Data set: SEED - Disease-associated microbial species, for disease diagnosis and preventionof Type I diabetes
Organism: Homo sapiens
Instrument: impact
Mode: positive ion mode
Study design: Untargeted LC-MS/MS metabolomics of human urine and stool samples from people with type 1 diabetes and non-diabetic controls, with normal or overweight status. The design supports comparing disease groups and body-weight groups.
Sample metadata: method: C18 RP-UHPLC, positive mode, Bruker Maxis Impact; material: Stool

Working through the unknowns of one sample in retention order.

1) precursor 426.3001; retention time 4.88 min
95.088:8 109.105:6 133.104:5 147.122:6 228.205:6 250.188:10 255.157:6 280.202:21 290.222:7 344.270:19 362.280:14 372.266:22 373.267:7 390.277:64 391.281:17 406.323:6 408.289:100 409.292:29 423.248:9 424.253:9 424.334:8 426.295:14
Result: Mass differences fit H2O to 408.289, 2 H2O to 390.277, 3 H2O to 372.266. Tentative formulas, best first: C22H40N3O5+ (score 0.10, explains 76%). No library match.

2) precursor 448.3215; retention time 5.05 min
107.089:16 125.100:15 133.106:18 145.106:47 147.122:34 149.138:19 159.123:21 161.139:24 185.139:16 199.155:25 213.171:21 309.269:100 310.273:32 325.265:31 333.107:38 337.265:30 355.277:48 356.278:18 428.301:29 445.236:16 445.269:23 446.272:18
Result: Small ions: 149.138 C5H17N4O+. Formula: undetermined. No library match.

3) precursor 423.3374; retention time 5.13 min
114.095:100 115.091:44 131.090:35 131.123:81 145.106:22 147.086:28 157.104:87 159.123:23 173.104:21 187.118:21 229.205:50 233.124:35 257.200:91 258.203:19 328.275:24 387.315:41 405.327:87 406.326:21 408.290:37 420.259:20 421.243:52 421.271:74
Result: Mass differences fit H2O to 405.327, 2 H2O to 387.315. Formula: undetermined. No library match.

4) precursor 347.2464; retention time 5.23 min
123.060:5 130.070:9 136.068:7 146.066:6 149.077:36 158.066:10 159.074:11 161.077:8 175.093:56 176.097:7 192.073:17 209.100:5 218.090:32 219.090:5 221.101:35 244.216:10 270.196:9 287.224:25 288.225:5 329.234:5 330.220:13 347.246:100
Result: Mass differences fit NH3 to 330.220, C2H4O2 to 287.224. Formula: undetermined. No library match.

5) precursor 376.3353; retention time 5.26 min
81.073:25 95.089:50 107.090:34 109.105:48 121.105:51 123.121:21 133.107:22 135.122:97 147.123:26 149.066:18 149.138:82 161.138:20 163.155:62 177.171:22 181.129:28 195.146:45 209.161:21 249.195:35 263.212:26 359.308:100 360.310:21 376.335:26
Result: Mass differences fit NH3 to 359.308. Small ions: 163.155 C6H19N4O+, 149.138 C5H17N4O+. Formula: undetermined. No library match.

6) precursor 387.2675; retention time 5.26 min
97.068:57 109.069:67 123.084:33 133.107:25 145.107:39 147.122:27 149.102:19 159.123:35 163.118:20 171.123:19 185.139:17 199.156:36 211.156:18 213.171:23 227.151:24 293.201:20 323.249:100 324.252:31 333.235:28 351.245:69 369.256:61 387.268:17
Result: Mass differences fit H2O to 369.256, 2 H2O to 351.245, 3 H2O to 333.235, CH2O2 + H2O to 323.249. Formula: undetermined. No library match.

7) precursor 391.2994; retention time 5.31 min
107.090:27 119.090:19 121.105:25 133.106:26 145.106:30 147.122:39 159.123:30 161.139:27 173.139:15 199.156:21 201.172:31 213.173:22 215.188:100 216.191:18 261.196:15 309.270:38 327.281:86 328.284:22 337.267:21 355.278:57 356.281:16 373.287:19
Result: Mass differences fit H2O to 373.287, 2 H2O to 355.278, 3 H2O to 337.267, CH2O2 + H2O to 327.281. Tentative formulas, best first: C23H39N2O3+ (score 0.09, explains 53%). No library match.

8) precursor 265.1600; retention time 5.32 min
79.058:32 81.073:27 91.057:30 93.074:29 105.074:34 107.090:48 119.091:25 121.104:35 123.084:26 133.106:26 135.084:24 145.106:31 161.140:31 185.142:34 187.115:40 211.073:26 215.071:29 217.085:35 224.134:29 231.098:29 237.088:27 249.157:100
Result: Small ions: 161.140 C6H17N4O+. Formula: undetermined. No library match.

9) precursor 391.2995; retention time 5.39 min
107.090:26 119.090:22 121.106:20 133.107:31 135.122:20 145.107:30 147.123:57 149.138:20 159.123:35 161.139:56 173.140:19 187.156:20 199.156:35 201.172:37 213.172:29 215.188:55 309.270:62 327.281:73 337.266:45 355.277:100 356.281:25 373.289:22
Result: Mass differences fit H2O to 373.289, 2 H2O to 355.277, 3 H2O to 337.266, CH2O2 + H2O to 327.281. Small ions: 161.139 C6H17N4O+, 149.138 C5H17N4O+. Formula: undetermined. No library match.

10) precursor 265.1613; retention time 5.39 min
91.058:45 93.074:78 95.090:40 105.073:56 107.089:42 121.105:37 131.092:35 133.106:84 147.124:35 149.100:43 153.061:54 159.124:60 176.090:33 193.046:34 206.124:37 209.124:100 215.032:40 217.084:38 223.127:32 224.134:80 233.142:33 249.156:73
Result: Small ions: 147.124 C5H15N4O+. Formula: undetermined. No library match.

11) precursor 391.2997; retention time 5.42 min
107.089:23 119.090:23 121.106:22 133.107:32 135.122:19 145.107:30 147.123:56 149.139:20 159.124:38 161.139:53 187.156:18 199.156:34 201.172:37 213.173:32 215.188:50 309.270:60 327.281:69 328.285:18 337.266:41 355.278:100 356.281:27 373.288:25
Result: Mass differences fit H2O to 373.288, 2 H2O to 355.278, 3 H2O to 337.266, CH2O2 + H2O to 327.281. Small ions: 161.139 C6H17N4O+, 149.139 C5H17N4O+. Formula: undetermined. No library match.

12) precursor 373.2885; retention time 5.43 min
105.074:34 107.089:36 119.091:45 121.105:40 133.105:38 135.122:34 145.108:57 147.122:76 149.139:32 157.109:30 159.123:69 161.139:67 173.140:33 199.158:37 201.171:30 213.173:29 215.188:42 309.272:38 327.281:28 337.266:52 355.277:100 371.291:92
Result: Mass differences fit H2O to 355.277, 2 H2O to 337.266, CH2O2 to 327.281, CH2O2 + H2O to 309.272. Small ions: 161.139 C6H17N4O+, 149.139 C5H17N4O+. Formula: undetermined. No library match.

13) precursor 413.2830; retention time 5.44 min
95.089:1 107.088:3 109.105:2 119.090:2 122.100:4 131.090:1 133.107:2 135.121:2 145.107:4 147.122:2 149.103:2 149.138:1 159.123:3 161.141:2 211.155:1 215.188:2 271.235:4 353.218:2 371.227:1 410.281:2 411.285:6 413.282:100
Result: Small ions: 161.141 C6H17N4O+, 149.138 C5H17N4O+. Formula: undetermined. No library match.

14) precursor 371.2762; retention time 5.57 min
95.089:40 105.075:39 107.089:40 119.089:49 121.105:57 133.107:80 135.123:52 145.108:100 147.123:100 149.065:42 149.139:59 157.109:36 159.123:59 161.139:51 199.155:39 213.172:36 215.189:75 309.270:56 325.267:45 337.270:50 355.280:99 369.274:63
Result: Small ions: 161.139 C6H17N4O+, 149.139 C5H17N4O+. Formula: undetermined. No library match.

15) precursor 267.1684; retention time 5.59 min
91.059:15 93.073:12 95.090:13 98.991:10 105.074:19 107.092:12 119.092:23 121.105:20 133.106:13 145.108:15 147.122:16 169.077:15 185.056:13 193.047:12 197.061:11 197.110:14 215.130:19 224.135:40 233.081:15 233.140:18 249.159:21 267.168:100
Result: Mass differences fit H2O to 249.159. Formula: undetermined. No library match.

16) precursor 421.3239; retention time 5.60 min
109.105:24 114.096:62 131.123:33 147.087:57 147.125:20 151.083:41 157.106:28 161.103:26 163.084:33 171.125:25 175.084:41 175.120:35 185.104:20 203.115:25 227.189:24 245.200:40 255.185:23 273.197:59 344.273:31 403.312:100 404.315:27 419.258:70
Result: Mass differences fit H2O to 403.312. Small ions: 147.125 C5H15N4O+. Formula: undetermined. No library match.

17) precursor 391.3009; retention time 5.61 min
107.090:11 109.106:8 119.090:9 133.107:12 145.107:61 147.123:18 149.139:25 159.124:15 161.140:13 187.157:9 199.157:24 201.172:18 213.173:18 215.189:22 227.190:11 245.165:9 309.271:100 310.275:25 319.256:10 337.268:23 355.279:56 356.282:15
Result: Mass differences fit 2 H2O to 355.279, 3 H2O to 337.268. Small ions: 161.140 C6H17N4O+, 149.139 C5H17N4O+. Formula: undetermined. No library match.

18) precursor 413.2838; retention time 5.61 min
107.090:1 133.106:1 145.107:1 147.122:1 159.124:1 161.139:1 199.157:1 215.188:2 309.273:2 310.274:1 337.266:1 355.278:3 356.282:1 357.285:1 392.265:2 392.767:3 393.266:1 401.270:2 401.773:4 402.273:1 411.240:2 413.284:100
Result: Small ions: 161.139 C6H17N4O+. Formula: undetermined. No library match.

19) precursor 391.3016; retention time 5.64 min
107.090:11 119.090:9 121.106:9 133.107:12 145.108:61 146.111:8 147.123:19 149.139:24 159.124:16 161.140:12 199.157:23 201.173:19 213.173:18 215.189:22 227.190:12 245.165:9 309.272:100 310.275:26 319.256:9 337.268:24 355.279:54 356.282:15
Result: Mass differences fit 2 H2O to 355.279, 3 H2O to 337.268. Small ions: 161.140 C6H17N4O+, 149.139 C5H17N4O+, 147.123 C5H15N4O+. Formula: undetermined. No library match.

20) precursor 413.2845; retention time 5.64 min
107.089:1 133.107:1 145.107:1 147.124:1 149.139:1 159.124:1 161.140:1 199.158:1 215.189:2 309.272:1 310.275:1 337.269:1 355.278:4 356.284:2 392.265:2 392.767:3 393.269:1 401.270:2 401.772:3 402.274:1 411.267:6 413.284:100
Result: Small ions: 161.140 C6H17N4O+, 149.139 C5H17N4O+, 147.124 C5H15N4O+. Formula: undetermined. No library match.

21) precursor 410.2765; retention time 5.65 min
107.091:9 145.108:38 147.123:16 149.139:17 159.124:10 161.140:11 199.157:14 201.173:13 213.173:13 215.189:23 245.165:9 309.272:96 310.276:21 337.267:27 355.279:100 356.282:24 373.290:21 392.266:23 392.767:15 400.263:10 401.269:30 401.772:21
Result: Mass differences fit H2O to 392.266. Small ions: 161.140 C6H17N4O+, 149.139 C5H17N4O+. Formula: undetermined. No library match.

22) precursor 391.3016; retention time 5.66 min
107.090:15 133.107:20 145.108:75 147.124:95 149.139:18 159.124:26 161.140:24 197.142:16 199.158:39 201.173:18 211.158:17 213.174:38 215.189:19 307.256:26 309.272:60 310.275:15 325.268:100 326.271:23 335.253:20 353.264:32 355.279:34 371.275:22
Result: Mass differences fit 2 H2O to 355.279. Small ions: 161.140 C6H17N4O+, 149.139 C5H17N4O+, 147.124 C5H15N4O+. Formula: undetermined. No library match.
